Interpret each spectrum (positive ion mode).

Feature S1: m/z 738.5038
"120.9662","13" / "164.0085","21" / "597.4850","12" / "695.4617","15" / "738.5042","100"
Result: Neutral losses: C2H8NO4P to 597.4850. Likely the lipid PE 34:2 (C39H74NO8P, [M+Na]+).

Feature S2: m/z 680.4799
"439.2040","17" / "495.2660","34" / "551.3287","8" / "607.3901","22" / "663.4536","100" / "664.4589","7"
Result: Neutral losses: NH3 to 663.4536. [M+NH4]+ of C42H63O4P, probably Tris(2,4-di-tert-butylphenyl)phosphate, CC(C)(C)c1ccc(OP(=O)(Oc2ccc(C(C)(C)C)cc2C(C)(C)C)Oc2ccc(C(C)(C)C)cc2C(C)(C)C)c(C(C)(C)C)c1.
Chance of each structure for C42H63O4P [M+NH4]+: 0.73 Tris(2,4-di-tert-butylphenyl)phosphate, CC(C)(C)c1ccc(OP(=O)(Oc2ccc(C(C)(C)C)cc2C(C)(C)C)Oc2ccc(C(C)(C)C)cc2C(C)(C)C)c(C(C)(C)C)c1; 0.04 tris(3,5-ditert-butylphenyl) phosphate, CC(C)(C)c1cc(OP(=O)(Oc2cc(C(C)(C)C)cc(C(C)(C)C)c2)Oc2cc(C(C)(C)C)cc(C(C)(C)C)c2)cc(C(C)(C)C)c1; 0.23 not listed

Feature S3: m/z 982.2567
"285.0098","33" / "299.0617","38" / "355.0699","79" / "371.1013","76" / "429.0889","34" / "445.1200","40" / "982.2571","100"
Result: Reads as siloxane background ion.

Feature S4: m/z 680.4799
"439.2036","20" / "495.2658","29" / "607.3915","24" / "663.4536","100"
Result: Neutral losses: NH3 to 663.4536. [M+NH4]+ of C42H63O4P, probably Tris(2,4-di-tert-butylphenyl)phosphate, CC(C)(C)c1ccc(OP(=O)(Oc2ccc(C(C)(C)C)cc2C(C)(C)C)Oc2ccc(C(C)(C)C)cc2C(C)(C)C)c(C(C)(C)C)c1.
Chance of each structure for C42H63O4P [M+NH4]+: 0.72 Tris(2,4-di-tert-butylphenyl)phosphate, CC(C)(C)c1ccc(OP(=O)(Oc2ccc(C(C)(C)C)cc2C(C)(C)C)Oc2ccc(C(C)(C)C)cc2C(C)(C)C)c(C(C)(C)C)c1; 0.28 not listed

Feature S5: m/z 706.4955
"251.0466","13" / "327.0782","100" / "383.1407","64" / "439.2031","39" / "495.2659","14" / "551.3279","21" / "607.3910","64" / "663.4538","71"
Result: Tentative formulas, best first: C44H69NO4P+, score 0.17.

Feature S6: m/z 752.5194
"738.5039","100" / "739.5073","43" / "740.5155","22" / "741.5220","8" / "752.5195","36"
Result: Likely formula C40H76NO8P ([M+Na]+, ion C40H76NNaO8P+). A better scan would help confirm this.

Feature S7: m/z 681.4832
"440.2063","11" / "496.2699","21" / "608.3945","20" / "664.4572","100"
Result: Neutral losses: NH3 to 664.4572. Ion formula probably C42H67NO4P+. The selected precursor is its M+1 isotope peak.

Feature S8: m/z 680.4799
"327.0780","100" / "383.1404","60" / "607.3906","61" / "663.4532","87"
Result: Neutral losses: NH3 to 663.4532. Tentatively Tris(2,4-di-tert-butylphenyl)phosphate, CC(C)(C)c1ccc(OP(=O)(Oc2ccc(C(C)(C)C)cc2C(C)(C)C)Oc2ccc(C(C)(C)C)cc2C(C)(C)C)c(C(C)(C)C)c1 (C42H63O4P, [M+NH4]+).
Chance of each structure for C42H63O4P [M+NH4]+: 0.52 Tris(2,4-di-tert-butylphenyl)phosphate, CC(C)(C)c1ccc(OP(=O)(Oc2ccc(C(C)(C)C)cc2C(C)(C)C)Oc2ccc(C(C)(C)C)cc2C(C)(C)C)c(C(C)(C)C)c1; 0.48 not listed

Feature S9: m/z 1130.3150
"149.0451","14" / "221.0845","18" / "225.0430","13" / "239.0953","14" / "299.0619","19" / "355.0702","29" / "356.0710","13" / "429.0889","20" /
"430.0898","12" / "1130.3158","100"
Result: Reads as siloxane background ion.

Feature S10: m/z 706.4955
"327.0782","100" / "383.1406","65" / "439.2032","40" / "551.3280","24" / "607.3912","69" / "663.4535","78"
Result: Tentative formulas, best first: C44H69NO4P+, score 0.17.

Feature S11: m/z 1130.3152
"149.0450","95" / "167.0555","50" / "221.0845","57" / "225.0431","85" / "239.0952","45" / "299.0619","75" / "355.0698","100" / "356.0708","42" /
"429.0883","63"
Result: Reads as siloxane background ion.

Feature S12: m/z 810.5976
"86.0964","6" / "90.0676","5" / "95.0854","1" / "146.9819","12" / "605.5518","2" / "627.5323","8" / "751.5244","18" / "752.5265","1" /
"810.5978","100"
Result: Neutral losses: C3H9N to 751.5244. By mass alone: 95.0854 C7H11+, 86.0964 C5H12N+.

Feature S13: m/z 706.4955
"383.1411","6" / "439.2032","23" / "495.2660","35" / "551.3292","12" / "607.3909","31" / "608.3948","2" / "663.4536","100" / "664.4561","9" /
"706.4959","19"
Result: Tentative formulas, best first: C44H69NO4P+, score 0.16.

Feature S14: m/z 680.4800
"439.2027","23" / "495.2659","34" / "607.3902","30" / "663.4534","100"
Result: Neutral losses: NH3 to 663.4534. [M+NH4]+ of C42H63O4P, probably Tris(2,4-di-tert-butylphenyl)phosphate, CC(C)(C)c1ccc(OP(=O)(Oc2ccc(C(C)(C)C)cc2C(C)(C)C)Oc2ccc(C(C)(C)C)cc2C(C)(C)C)c(C(C)(C)C)c1.
Chance of each structure for C42H63O4P [M+NH4]+: 0.72 Tris(2,4-di-tert-butylphenyl)phosphate, CC(C)(C)c1ccc(OP(=O)(Oc2ccc(C(C)(C)C)cc2C(C)(C)C)Oc2ccc(C(C)(C)C)cc2C(C)(C)C)c(C(C)(C)C)c1; 0.28 not listed

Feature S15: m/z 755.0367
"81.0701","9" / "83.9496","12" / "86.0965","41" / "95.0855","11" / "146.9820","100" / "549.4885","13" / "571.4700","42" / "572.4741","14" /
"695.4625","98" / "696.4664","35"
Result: By mass alone: 95.0855 C7H11+, 86.0965 C5H12N+, 81.0701 C6H9+.

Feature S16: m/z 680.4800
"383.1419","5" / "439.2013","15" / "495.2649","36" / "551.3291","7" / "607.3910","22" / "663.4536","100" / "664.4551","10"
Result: Neutral losses: NH3 to 663.4536. [M+NH4]+ of C42H63O4P, probably Tris(2,4-di-tert-butylphenyl)phosphate, CC(C)(C)c1ccc(OP(=O)(Oc2ccc(C(C)(C)C)cc2C(C)(C)C)Oc2ccc(C(C)(C)C)cc2C(C)(C)C)c(C(C)(C)C)c1.
Chance of each structure for C42H63O4P [M+NH4]+: 0.82 Tris(2,4-di-tert-butylphenyl)phosphate, CC(C)(C)c1ccc(OP(=O)(Oc2ccc(C(C)(C)C)cc2C(C)(C)C)Oc2ccc(C(C)(C)C)cc2C(C)(C)C)c(C(C)(C)C)c1; 0.18 not listed

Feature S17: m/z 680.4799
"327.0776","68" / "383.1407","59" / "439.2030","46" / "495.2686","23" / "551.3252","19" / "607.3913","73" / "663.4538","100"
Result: Neutral losses: NH3 to 663.4538. Peaks explained: 663.4538 C42H64O4P+, 607.3913 C38H56O4P+, 439.2030 C26H32O4P+, 383.1407 C22H24O4P+, 327.0776 C18H16O4P+. Ion formula probably C42H67NO4P+.
Chance of each structure for C42H63O4P [M+NH4]+: 0.19 Tris(2,4-di-tert-butylphenyl)phosphate, CC(C)(C)c1ccc(OP(=O)(Oc2ccc(C(C)(C)C)cc2C(C)(C)C)Oc2ccc(C(C)(C)C)cc2C(C)(C)C)c(C(C)(C)C)c1; 0.04 tris[4-(2,4,4-trimethylpentan-2-yl)phenyl] phosphate, CC(C)(C)CC(C)(C)c1ccc(OP(=O)(Oc2ccc(C(C)(C)CC(C)(C)C)cc2)Oc2ccc(C(C)(C)CC(C)(C)C)cc2)cc1; 0.03 tris(3,5-ditert-butylphenyl) phosphate, CC(C)(C)c1cc(OP(=O)(Oc2cc(C(C)(C)C)cc(C(C)(C)C)c2)Oc2cc(C(C)(C)C)cc(C(C)(C)C)c2)cc(C(C)(C)C)c1; 0.74 not listed

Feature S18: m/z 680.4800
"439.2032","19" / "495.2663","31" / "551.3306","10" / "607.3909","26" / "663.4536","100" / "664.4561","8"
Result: Neutral losses: NH3 to 663.4536. [M+NH4]+ of C42H63O4P, probably Tris(2,4-di-tert-butylphenyl)phosphate, CC(C)(C)c1ccc(OP(=O)(Oc2ccc(C(C)(C)C)cc2C(C)(C)C)Oc2ccc(C(C)(C)C)cc2C(C)(C)C)c(C(C)(C)C)c1. Likely class: Organic phosphoric acids and derivatives.
Chance of each structure for C42H63O4P [M+NH4]+: 0.73 Tris(2,4-di-tert-butylphenyl)phosphate, CC(C)(C)c1ccc(OP(=O)(Oc2ccc(C(C)(C)C)cc2C(C)(C)C)Oc2ccc(C(C)(C)C)cc2C(C)(C)C)c(C(C)(C)C)c1; 0.04 tris(3,5-ditert-butylphenyl) phosphate, CC(C)(C)c1cc(OP(=O)(Oc2cc(C(C)(C)C)cc(C(C)(C)C)c2)Oc2cc(C(C)(C)C)cc(C(C)(C)C)c2)cc(C(C)(C)C)c1; 0.23 not listed

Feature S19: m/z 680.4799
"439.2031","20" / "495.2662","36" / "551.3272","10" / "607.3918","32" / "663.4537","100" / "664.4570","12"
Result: Neutral losses: NH3 to 663.4537. [M+NH4]+ of C42H63O4P, probably Tris(2,4-di-tert-butylphenyl)phosphate, CC(C)(C)c1ccc(OP(=O)(Oc2ccc(C(C)(C)C)cc2C(C)(C)C)Oc2ccc(C(C)(C)C)cc2C(C)(C)C)c(C(C)(C)C)c1.
Chance of each structure for C42H63O4P [M+NH4]+: 0.76 Tris(2,4-di-tert-butylphenyl)phosphate, CC(C)(C)c1ccc(OP(=O)(Oc2ccc(C(C)(C)C)cc2C(C)(C)C)Oc2ccc(C(C)(C)C)cc2C(C)(C)C)c(C(C)(C)C)c1; 0.24 not listed

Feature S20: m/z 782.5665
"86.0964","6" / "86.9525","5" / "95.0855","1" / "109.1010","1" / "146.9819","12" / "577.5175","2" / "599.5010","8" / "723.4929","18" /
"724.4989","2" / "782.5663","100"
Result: Neutral losses: C3H9N to 723.4929. Likely the lipid PC 34:1 (C42H82NO8P, [M+Na]+).

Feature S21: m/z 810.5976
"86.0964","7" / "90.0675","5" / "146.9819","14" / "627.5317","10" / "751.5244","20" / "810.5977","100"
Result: Neutral losses: C3H9N to 751.5244. By mass alone: 86.0964 C5H12N+.

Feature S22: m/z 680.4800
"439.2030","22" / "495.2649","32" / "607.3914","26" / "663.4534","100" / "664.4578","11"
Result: Neutral losses: NH3 to 663.4534. Tentatively Tris(2,4-di-tert-butylphenyl)phosphate, CC(C)(C)c1ccc(OP(=O)(Oc2ccc(C(C)(C)C)cc2C(C)(C)C)Oc2ccc(C(C)(C)C)cc2C(C)(C)C)c(C(C)(C)C)c1 (C42H63O4P, [M+NH4]+).
Chance of each structure for C42H63O4P [M+NH4]+: 0.65 Tris(2,4-di-tert-butylphenyl)phosphate, CC(C)(C)c1ccc(OP(=O)(Oc2ccc(C(C)(C)C)cc2C(C)(C)C)Oc2ccc(C(C)(C)C)cc2C(C)(C)C)c(C(C)(C)C)c1; 0.04 CC(C)(C)c1cc(OP(=O)(Oc2ccc(C(C)(C)C)cc2C(C)(C)C)Oc2ccc(C(C)(C)C)cc2C(C)(C)C)cc(C(C)(C)C)c1; 0.31 not listed

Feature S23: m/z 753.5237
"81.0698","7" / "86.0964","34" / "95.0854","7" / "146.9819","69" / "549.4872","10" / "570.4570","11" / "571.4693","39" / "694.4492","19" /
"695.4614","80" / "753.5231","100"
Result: Neutral losses: C3H9N to 694.4492. Likely the lipid PC 32:2 (C40H76NO8P, [M+Na]+). The selected precursor is its M+1 isotope peak.

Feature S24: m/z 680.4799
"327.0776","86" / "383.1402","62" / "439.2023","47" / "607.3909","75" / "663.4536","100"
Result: Neutral losses: NH3 to 663.4536. Main product ions: 663.4536 C42H64O4P+, 607.3909 C38H56O4P+, 327.0776 C18H16O4P+. Ion formula probably C42H67NO4P+.
Chance of each structure for C42H63O4P [M+NH4]+: 0.19 Tris(2,4-di-tert-butylphenyl)phosphate, CC(C)(C)c1ccc(OP(=O)(Oc2ccc(C(C)(C)C)cc2C(C)(C)C)Oc2ccc(C(C)(C)C)cc2C(C)(C)C)c(C(C)(C)C)c1; 0.04 tris[4-(2,4,4-trimethylpentan-2-yl)phenyl] phosphate, CC(C)(C)CC(C)(C)c1ccc(OP(=O)(Oc2ccc(C(C)(C)CC(C)(C)C)cc2)Oc2ccc(C(C)(C)CC(C)(C)C)cc2)cc1; 0.03 tris(3,5-ditert-butylphenyl) phosphate, CC(C)(C)c1cc(OP(=O)(Oc2cc(C(C)(C)C)cc(C(C)(C)C)c2)Oc2cc(C(C)(C)C)cc(C(C)(C)C)c2)cc(C(C)(C)C)c1; 0.74 not listed

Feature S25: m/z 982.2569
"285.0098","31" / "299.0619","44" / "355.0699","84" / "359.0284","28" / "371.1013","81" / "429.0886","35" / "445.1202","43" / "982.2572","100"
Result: Reads as siloxane background ion.

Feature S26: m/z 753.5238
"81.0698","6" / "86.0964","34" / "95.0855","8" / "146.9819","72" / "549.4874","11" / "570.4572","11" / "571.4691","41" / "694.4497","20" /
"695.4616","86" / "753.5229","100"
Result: Neutral losses: C3H9N to 694.4497. Likely the lipid PC 32:2 (C40H76NO8P, [M+Na]+). The selected precursor is its M+1 isotope peak.

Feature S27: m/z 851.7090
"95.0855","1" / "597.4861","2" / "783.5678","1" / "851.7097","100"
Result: Ion formula probably C53H96NaO6+.

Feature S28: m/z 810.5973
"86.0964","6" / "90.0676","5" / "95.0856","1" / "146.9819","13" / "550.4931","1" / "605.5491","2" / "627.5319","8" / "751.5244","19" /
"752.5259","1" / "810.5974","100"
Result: Neutral losses: C3H9N to 751.5244. By mass alone: 95.0856 C7H11+, 86.0964 C5H12N+.

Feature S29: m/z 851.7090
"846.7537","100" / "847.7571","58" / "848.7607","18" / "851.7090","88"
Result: Ion formula C53H96NaO6+; adduct and structure open. This ion alone may not settle the call. Some main peaks are unassigned, so the spectrum may be mixed.

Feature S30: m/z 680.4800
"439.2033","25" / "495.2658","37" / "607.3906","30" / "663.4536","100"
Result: Neutral losses: NH3 to 663.4536. [M+NH4]+ of C42H63O4P, probably Tris(2,4-di-tert-butylphenyl)phosphate, CC(C)(C)c1ccc(OP(=O)(Oc2ccc(C(C)(C)C)cc2C(C)(C)C)Oc2ccc(C(C)(C)C)cc2C(C)(C)C)c(C(C)(C)C)c1. Likely class: Organic phosphoric acids and derivatives.
Chance of each structure for C42H63O4P [M+NH4]+: 0.72 Tris(2,4-di-tert-butylphenyl)phosphate, CC(C)(C)c1ccc(OP(=O)(Oc2ccc(C(C)(C)C)cc2C(C)(C)C)Oc2ccc(C(C)(C)C)cc2C(C)(C)C)c(C(C)(C)C)c1; 0.28 not listed

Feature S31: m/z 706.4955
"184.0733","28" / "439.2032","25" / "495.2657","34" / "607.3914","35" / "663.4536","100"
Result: Tentative formulas, best first: C44H69NO4P+, score 0.17.

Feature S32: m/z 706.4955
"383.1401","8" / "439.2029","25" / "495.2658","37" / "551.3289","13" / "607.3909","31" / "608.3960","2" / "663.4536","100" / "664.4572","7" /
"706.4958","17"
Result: Tentative formulas, best first: C44H69NO4P+, score 0.18.

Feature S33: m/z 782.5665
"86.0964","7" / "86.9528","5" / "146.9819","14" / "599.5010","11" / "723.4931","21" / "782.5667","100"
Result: Neutral losses: C3H9N to 723.4931. Likely the lipid PC 34:1 (C42H82NO8P, [M+Na]+).

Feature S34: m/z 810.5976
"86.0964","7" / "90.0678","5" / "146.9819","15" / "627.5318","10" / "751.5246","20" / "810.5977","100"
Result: Neutral losses: C3H9N to 751.5246. By mass alone: 86.0964 C5H12N+.
